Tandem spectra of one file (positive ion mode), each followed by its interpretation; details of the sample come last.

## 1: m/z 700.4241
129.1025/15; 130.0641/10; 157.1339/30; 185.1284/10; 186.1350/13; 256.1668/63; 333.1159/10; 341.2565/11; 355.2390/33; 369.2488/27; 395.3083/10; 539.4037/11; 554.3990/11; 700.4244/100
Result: Low-mass fragments fit 157.1339 C8H17N2O+, 129.1025 C6H13N2O+. RT 2.6 min.

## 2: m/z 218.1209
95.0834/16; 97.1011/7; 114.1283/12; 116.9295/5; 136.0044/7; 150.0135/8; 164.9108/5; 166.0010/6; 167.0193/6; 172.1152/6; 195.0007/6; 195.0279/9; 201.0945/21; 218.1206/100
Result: Best ion formula, uncertain: C10H20NO2S+. RT 3.1 min.

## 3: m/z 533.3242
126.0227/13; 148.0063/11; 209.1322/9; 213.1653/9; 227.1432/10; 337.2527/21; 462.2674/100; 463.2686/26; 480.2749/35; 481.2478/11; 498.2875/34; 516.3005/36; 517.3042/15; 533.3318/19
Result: [M+NH4]+ of C26H45NO7S; probably Taurocholic acid, CC(CCC(=O)NCCS(=O)(=O)O)C1CCC2C3C(O)CC4CC(O)CCC4(C)C3CC(O)C12C or a near isomer. Likely class: Steroids and steroid derivatives. Estimated probability 0.81. RT 4.2 min.
Candidates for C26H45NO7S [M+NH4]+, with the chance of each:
Taurocholic acid, CC(CCC(=O)NCCS(=O)(=O)O)C1CCC2C3C(O)CC4CC(O)CCC4(C)C3CC(O)C12C: 21%
CC(CCC(=O)NCCS(=O)(=O)O)C1CCC2C3(O)CCC4CC(O)CCC4(C)C3CC(O)C12C: 9%
CC(CCC(=O)NCCS(=O)(=O)O)C1CCC2C3C(O)CC4CC(O)CCC4(C)C3(O)CCC12C: 5%
CC1CC(O)CC2CC(O)C3C(CC(O)C4(C)C(C(C)CCC(=O)NCCS(=O)(=O)O)CCC34)C12: 5%
CC(CCC(=O)NCCS(=O)(=O)O)C1C(O)CC2C3C(O)CC4CC(O)CCC4(C)C3CCC21C: 4%
other: 56%
Peak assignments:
126.0227 C2H8NO3S+
148.0063 C4H6NO3S+
227.1432 C16H19O+
462.2674 C26H40NO4S+ (H9NO3 lost)
498.2875 C26H44NO6S+ (H2O + NH3 lost)

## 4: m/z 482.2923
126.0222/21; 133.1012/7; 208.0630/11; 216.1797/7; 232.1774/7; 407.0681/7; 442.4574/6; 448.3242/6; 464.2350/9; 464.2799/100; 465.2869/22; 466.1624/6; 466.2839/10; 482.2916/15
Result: Low-mass fragments fit 133.1012 C10H13+. RT 4.4 min.

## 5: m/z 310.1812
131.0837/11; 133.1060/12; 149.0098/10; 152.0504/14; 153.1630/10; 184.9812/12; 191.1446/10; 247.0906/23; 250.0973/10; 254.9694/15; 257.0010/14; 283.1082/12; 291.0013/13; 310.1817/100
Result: Best ion formula, uncertain: C15H29NNaO2S+. Another ion of the same compound would help confirm this. RT 6.2 min.

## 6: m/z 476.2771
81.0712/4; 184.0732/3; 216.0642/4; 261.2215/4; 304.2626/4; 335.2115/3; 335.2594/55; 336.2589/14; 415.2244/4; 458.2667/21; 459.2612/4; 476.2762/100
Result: Composition C23H43NO7P+; not identified further. RT 6.4 min.

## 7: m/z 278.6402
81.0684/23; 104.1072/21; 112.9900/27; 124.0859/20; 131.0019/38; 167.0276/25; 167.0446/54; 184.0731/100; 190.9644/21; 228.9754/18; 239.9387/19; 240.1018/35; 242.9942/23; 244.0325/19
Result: Unassigned. RT 6.5 min.

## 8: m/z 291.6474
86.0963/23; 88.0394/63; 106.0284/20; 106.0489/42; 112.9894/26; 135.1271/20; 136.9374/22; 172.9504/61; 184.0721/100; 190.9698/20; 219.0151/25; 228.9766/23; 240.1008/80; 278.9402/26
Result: Low-mass fragments fit 88.0394 C3H6NO2+, 86.0963 C5H12N+. RT 6.8 min.

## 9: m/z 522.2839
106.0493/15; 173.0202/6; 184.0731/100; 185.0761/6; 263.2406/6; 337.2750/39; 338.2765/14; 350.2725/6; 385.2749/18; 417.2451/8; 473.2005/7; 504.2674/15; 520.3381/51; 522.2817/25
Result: Probably LPS 18:2, C24H44NO9P, as [M+H]+. Estimated probability 0.89. RT 6.9 min.
Peak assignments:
106.0493 C3H8NO3+
173.0202 C3H10O6P+
184.0731 C5H15NO4P+
522.2817 C24H45NO9P+ precursor

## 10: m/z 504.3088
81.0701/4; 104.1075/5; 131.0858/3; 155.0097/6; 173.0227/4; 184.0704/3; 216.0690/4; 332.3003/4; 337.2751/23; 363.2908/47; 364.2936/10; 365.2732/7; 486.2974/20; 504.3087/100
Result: Composition C25H47NO7P+; not identified further. RT 7.2 min.

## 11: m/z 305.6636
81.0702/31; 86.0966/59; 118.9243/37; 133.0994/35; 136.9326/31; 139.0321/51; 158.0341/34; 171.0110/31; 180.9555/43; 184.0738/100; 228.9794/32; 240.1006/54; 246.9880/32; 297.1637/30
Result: Low-mass fragments fit 86.0966 C5H12N+, 81.0702 C6H9+. RT 7.6 min.

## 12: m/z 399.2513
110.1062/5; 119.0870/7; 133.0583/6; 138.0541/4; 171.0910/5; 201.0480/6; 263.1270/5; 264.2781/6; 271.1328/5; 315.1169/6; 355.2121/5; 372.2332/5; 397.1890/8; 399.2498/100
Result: Best ion formula, uncertain: C23H36NaO4+. Another ion of the same compound would help confirm this. RT 8.2 min.

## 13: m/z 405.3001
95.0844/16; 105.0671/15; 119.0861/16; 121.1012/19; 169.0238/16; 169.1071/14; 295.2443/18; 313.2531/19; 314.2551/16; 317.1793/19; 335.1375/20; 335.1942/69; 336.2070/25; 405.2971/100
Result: Low-mass fragments fit 169.0238 C6H5N2O4+, 121.1012 C9H13+. RT 9.0 min.

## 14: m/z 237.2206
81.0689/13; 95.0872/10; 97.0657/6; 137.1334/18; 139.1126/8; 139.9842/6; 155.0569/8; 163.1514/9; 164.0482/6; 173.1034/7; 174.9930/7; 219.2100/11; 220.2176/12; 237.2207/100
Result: Composition C16H29O+; not identified further. This scan alone may not settle the call. RT 9.2 min.

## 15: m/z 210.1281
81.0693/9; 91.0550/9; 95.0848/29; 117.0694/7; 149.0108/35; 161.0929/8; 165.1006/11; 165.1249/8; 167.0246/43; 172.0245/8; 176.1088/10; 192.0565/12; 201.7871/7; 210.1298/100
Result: Low-mass fragments fit 117.0694 C9H9+. RT 9.2 min.

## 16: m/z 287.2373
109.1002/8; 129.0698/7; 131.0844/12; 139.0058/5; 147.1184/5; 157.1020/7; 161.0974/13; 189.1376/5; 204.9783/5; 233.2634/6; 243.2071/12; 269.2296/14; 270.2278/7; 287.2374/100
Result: Best ion formula, uncertain: C20H31O+. RT 9.4 min.

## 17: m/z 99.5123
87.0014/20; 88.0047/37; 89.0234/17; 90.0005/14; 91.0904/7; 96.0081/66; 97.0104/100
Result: No confident match or formula. RT 9.6 min.

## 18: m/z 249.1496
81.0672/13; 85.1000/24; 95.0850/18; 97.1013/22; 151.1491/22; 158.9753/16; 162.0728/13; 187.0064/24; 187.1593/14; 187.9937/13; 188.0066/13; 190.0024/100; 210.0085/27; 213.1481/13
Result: Low-mass fragments fit 97.1013 C7H13+, 95.0850 C7H11+. RT 10.4 min.

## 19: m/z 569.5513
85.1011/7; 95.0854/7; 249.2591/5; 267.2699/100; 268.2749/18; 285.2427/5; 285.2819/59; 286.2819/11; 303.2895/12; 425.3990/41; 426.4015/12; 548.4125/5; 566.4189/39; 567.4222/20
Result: Composition C36H73O4+; not identified further. RT 11.0 min.

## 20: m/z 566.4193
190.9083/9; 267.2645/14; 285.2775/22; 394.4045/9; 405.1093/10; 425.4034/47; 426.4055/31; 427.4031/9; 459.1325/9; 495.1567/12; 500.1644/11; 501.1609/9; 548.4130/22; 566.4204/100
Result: Best ion formula, uncertain: C29H61NO7P+. RT 11.0 min.

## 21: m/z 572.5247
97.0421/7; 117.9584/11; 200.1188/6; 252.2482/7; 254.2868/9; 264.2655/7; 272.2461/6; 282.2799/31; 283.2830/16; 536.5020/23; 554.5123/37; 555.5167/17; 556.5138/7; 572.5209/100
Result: Tentative formulas, best first: C34H70NO5+, score 0.86. Top candidate: [M+H]+ of C34H69NO5. If C34H70NO5+: main product ions: 554.5123 C34H68NO4+, 536.5020 C34H66NO3+, 282.2799 C18H36NO+. Losses from the precursor: H2O to 554.5123, 2 H2O to 536.5020. RT 11.6 min.

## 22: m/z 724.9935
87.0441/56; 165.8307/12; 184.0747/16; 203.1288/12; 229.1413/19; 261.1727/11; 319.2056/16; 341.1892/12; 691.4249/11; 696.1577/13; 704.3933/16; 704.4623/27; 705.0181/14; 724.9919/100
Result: Low-mass fragments fit 87.0441 C4H7O2+. RT 11.9 min.

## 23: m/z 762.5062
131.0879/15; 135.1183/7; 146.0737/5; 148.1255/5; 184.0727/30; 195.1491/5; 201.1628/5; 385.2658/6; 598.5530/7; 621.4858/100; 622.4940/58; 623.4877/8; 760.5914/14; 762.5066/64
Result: Composition C43H73NO8P+; not identified further. RT 11.9 min.

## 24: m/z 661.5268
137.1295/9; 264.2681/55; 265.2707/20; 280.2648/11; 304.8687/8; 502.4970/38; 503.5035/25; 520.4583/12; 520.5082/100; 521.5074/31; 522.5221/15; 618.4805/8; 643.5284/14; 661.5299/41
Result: Tentatively the lipid PE-Cer 34:1;O2 (C36H73N2O6P, [M+H]+). Estimated probability 0.66. RT 12.0 min.
Peak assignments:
264.2681 C18H34N+
502.4970 C34H64NO+
520.5082 C34H66NO2+
661.5299 C36H74N2O6P+ precursor

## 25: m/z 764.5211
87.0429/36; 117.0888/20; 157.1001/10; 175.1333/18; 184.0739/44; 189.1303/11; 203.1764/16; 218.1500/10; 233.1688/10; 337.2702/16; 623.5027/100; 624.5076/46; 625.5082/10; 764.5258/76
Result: Best ion formula, uncertain: C43H75NO8P+. RT 12.3 min.

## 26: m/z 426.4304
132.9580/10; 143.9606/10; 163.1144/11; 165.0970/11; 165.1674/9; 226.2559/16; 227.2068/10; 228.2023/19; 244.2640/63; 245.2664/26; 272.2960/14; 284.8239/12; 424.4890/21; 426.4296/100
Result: Best ion formula, uncertain: C27H56NO2+. RT 12.5 min.

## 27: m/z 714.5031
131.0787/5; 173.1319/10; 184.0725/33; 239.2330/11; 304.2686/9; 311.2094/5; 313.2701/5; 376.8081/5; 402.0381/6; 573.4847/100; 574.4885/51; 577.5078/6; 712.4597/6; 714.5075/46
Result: Losses from the precursor: C2H8NO4P to 573.4847. Low-mass fragments fit 173.1319 C13H17+. RT 12.5 min.

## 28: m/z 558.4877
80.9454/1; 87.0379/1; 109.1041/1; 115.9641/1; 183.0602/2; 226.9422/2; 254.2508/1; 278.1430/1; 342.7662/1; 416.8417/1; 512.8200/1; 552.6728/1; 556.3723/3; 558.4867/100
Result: Composition C34H65NNaO3+; not identified further. Another ion of the same compound would help confirm this. RT 13.0 min.

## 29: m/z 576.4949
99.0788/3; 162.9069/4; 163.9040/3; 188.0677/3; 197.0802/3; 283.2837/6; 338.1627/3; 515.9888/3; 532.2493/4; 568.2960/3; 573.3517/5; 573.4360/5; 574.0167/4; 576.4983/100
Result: Composition C34H67NNaO4+; not identified further. Another ion of the same compound would help confirm this. RT 13.1 min.

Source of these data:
Organism or sample type: Mus musculus
Acquired on: Bruker impact HD (Q-TOF)
Preparation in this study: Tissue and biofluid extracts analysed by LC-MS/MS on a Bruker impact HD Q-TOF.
Treatment: saline (vehicle control)
Time: embryonic day 17.5
Material: maternal small intestine
Dataset: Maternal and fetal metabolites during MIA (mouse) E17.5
Keywords: Microbiome, pregnancy, fetomaternal
